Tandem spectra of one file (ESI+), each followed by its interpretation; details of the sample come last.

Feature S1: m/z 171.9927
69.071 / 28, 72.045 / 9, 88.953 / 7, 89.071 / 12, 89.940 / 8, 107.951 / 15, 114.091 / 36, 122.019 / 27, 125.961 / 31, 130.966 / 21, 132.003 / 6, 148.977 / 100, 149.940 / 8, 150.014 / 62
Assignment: Reads as inorganic or metal-containing ion. (p = 0.80). RT = 8.2 min

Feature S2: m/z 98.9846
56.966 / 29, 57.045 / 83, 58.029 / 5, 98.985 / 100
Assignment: Not annotated. RT = 8.3 min

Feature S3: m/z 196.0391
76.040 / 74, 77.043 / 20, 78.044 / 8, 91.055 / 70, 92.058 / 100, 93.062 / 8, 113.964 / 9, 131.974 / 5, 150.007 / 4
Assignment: By mass alone: 76.040 C2H6NO2+. RT = 8.3 min

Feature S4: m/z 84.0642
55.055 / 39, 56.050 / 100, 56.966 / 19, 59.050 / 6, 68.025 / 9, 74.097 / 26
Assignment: No confident match or formula. RT = 8.3 min

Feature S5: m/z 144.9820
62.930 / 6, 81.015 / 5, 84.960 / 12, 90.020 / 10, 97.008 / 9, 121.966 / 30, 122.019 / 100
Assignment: Reads as inorganic or metal-containing ion. (p = 0.80). RT = 8.3 min

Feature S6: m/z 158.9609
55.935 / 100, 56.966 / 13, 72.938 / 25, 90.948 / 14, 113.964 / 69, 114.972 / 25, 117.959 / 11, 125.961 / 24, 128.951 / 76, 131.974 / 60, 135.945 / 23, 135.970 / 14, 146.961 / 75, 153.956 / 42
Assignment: Reads as inorganic or metal-containing ion. (p = 0.80). RT = 8.3 min

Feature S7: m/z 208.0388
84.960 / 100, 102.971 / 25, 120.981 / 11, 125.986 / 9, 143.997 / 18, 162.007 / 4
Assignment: Probably not a sample metabolite as such: calcium adduct ion, CaC7H10N3O2+. (p = 0.80). RT = 8.3 min

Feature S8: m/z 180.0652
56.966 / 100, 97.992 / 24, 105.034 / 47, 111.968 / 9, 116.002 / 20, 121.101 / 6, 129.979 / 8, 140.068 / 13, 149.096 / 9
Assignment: Precursor loses C2H5NO2 to 105.034. Ion formula probably C9H10NO3+. Much of the strong signal is not assigned to this ion. RT = 8.4 min

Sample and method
Sample origin: Equus caballus
Material: blood plasma
Health: equine metabolic syndrome
Method: dd-MS2 acquisition
Project: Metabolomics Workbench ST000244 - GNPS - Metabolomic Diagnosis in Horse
